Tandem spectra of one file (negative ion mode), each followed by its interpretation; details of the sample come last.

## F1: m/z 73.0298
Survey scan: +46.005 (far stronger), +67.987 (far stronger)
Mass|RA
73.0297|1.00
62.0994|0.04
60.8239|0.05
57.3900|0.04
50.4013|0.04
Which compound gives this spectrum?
Best ion formula, uncertain: C3H5O2-. May be an in-source fragment. tR 643 s. Energy setting: 40.

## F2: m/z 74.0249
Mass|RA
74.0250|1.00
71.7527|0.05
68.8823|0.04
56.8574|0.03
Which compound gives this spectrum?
The ion is C2H4NO2-. May be an in-source fragment. tR 669 s. Energy setting: 40.

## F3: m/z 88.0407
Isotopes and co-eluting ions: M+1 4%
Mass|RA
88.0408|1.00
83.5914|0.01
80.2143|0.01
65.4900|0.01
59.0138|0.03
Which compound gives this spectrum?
The ion is C3H6NO2-. A better scan would help confirm this. tR 638 s. Energy setting: 40.

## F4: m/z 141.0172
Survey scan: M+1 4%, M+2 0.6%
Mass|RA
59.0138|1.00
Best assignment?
Best ion formula, uncertain: C4H6NaO4-. This ion alone may not settle the call. Confidence 0.80. tR 669 s. Energy setting: 40.
Fragment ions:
  59.0138 C2H3O2-

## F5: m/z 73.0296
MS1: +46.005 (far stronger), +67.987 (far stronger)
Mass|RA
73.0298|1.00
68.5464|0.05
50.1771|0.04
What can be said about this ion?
Best ion formula, uncertain: C3H5O2-. A better scan would help confirm this. tR 655 s. Energy setting: 40.

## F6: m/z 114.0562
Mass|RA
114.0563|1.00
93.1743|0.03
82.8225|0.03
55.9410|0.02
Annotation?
The ion is C5H8NO2-. A better scan would help confirm this. tR 642 s. Energy setting: 40.

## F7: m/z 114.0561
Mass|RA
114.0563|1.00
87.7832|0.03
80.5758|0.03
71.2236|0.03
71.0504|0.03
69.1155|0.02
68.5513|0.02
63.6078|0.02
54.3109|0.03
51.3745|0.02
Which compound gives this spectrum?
The ion is C5H8NO2-. A better scan would help confirm this. tR 653 s. Energy setting: 40.

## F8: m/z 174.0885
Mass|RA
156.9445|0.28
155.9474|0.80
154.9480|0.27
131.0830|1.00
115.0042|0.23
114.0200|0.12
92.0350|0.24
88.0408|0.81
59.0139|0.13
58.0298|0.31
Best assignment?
[M-H]- of C6H13N3O3; best candidate, uncertain: Citrulline, NC(=O)NCCCC(N)C(=O)O. Likely class: Carboxylic acids and derivatives. Confidence 0.67. tR 656 s. Energy setting: 40.
Fragment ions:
  58.0298 C2H4NO-
  59.0139 C2H3O2-
  88.0408 C3H6NO2-
  92.0350 C2H6NO3-
  114.0200 C4H4NO3-
  131.0830 C5H11N2O2-
Ranked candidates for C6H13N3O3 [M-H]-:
  Citrulline, NC(=O)NCCCC(N)C(=O)O (67%)
  none of these (33%)

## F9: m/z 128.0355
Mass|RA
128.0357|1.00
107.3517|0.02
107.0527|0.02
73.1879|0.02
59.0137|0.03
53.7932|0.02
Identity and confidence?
The ion is C5H6NO3-. tR 629 s. Energy setting: 40.

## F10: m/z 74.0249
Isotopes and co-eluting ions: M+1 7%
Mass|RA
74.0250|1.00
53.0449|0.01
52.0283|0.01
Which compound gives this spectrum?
Best ion formula, uncertain: C2H4NO2-. A better scan would help confirm this. tR 624 s. Energy setting: 40.

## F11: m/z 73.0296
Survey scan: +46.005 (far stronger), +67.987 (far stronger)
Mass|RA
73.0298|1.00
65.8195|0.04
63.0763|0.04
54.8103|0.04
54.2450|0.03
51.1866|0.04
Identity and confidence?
The ion is C3H5O2-. May be an in-source fragment. tR 632 s. Energy setting: 40.

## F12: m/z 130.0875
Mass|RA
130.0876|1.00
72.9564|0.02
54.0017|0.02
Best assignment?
The ion is C6H12NO2-. A better scan would help confirm this. tR 660 s. Energy setting: 40.

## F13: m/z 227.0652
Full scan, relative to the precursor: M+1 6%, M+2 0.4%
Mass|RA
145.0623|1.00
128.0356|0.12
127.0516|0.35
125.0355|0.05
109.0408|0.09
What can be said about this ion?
Fragments with one fitting formula: 128.0356 C5H6NO3-, 127.0516 C5H7N2O2-. tR 627 s. Energy setting: 40.

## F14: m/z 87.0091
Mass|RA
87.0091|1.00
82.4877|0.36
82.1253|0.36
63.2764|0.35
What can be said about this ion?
Best ion formula, uncertain: C3H3O3-. May be an in-source fragment. tR 620 s. Energy setting: 40.

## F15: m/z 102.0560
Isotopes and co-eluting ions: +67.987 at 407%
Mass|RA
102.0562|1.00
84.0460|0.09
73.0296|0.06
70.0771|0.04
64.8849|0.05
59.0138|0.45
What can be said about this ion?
[M-H]- of C4H9NO2; best candidate, uncertain: gamma-Aminobutyric acid, NCCCC(=O)O. Confidence 0.55. tR 635 s. Energy setting: 40.
Fragment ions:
  59.0138 C2H3O2-
  73.0296 C3H5O2-
  84.0460 C4H6NO-
  102.0562 precursor
Ranked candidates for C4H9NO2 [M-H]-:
  gamma-Aminobutyric acid, NCCCC(=O)O (55%)
  none of these (45%)

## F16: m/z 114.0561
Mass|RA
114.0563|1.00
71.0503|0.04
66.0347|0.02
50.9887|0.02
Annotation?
C5H8NO2-; most likely C5H9NO2 as [M-H]-. No structure assigned. Confidence 0.73. tR 630 s. Energy setting: 40.
Fragment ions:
  66.0347 C4H4N-
  71.0503 C4H7O-
  114.0563 precursor

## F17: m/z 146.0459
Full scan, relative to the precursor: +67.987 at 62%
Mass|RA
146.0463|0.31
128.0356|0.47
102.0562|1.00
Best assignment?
glutamic acid, NC(CCC(=O)O)C(=O)O; C5H9NO4, [M-H]-. No standard was run. Likely class: Carboxylic acids and derivatives. Confidence 0.96. tR 676 s. Energy setting: 40.
Fragment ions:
  102.0562 C4H8NO2-
  128.0356 C5H6NO3-
  146.0463 precursor
Ranked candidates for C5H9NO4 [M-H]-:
  glutamic acid, NC(CCC(=O)O)C(=O)O (96%)
  none of these (4%)

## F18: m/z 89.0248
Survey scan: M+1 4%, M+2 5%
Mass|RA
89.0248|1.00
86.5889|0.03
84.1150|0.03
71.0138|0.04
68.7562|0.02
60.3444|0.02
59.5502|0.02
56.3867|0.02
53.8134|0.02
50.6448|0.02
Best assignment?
The ion is C3H5O3-. A better scan would help confirm this. tR 637 s. Energy setting: 40.

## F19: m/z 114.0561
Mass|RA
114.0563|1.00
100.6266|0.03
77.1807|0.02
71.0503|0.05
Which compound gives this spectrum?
The ion is C5H8NO2-. A better scan would help confirm this. tR 619 s. Energy setting: 40.

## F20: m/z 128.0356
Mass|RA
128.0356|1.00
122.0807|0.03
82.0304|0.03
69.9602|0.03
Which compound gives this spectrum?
The ion is C5H6NO3-. tR 663 s. Energy setting: 40.

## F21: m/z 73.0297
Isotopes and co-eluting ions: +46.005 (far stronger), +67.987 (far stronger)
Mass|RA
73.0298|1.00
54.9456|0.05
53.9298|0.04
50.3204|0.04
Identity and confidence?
The ion is C3H5O2-. May be an in-source fragment. tR 619 s. Energy setting: 40.

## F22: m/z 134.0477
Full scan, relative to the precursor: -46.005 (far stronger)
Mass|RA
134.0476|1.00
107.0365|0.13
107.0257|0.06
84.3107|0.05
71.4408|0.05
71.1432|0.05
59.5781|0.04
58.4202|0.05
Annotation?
The ion is C5H4N5-. tR 658 s. Energy setting: 40.

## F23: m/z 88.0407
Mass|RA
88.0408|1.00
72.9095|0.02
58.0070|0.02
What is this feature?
C3H6NO2-; most likely C3H7NO2 as [M-H]-. No structure assigned. A better scan would help confirm this. Confidence 0.89. tR 650 s. Energy setting: 40.
Ranked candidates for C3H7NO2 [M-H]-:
  beta-Alanine, NCCC(=O)O (37%)
  Alanine, CC(N)C(=O)O (5%)
  none of these (58%)

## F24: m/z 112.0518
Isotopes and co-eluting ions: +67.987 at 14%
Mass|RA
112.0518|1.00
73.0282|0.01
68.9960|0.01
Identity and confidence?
The ion is C4H6N3O-. A better scan would help confirm this. tR 673 s. Energy setting: 40.

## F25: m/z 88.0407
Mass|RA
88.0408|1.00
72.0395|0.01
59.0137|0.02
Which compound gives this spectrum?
C3H6NO2-; most likely C3H7NO2 as [M-H]-. No structure assigned. A better scan would help confirm this. Confidence 0.73. tR 661 s. Energy setting: 40.
Fragment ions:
  59.0137 C2H3O2-
  88.0408 precursor
Ranked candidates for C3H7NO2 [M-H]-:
  Lactamide, CC(O)C(N)=O (32%)
  Methylglycinate, COC(=O)CN (3%)
  none of these (65%)

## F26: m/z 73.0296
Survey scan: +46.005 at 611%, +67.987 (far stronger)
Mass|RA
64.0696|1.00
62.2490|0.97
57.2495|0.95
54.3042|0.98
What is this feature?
The ion is C3H5O2-. May be an in-source fragment. Some main peaks are unassigned, so the spectrum may be mixed. tR 635 s. Energy setting: 40.

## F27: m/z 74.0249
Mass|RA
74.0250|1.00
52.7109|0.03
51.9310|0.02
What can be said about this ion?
Best ion formula, uncertain: C2H4NO2-. May be an in-source fragment. tR 658 s. Energy setting: 40.

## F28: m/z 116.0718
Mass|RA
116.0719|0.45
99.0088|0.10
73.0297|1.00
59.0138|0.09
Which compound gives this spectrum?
Best ion formula, uncertain: C5H10NO2-. Confidence 0.86. tR 637 s. Energy setting: 40.
Fragment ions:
  59.0138 C2H3O2-
  73.0297 C3H5O2-
  116.0719 precursor

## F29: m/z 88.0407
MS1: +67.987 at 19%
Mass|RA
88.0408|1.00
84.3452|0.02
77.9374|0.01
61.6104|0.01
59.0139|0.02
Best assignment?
The ion is C3H6NO2-. A better scan would help confirm this. tR 627 s. Energy setting: 40.

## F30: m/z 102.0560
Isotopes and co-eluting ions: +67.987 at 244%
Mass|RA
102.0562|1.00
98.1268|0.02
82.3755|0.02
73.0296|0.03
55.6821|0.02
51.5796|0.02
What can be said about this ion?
The ion is C4H8NO2-. A better scan would help confirm this. tR 661 s. Energy setting: 40.

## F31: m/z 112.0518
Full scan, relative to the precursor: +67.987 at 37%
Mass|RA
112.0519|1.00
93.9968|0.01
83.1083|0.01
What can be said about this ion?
The ion is C4H6N3O-. A better scan would help confirm this. tR 661 s. Energy setting: 40.

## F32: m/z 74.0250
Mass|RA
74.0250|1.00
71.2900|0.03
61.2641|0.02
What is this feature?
The ion is C2H4NO2-. May be an in-source fragment. tR 647 s. Energy setting: 40.

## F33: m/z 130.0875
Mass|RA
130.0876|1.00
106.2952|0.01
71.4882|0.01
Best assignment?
The ion is C6H12NO2-. A better scan would help confirm this. tR 648 s. Energy setting: 40.

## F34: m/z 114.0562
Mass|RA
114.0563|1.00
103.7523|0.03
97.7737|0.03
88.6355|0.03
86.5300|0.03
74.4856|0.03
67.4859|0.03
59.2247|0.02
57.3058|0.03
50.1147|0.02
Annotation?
The ion is C5H8NO2-. A better scan would help confirm this. tR 665 s. Energy setting: 40.

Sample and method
Source: Mus musculus
Mass spectrometer: Thermo Q Exactive Plus Orbitrap
This injection: material: bone marrow-derived macrophages; genotype: wild type; dose: 20 ng/mL; treatment: IL-4; time: 16 hours
Dataset: Apolipoprotein E suppresses hyperlipidemia-driven hematopoiesis & inflammation by controlling mitochondrial metabolism
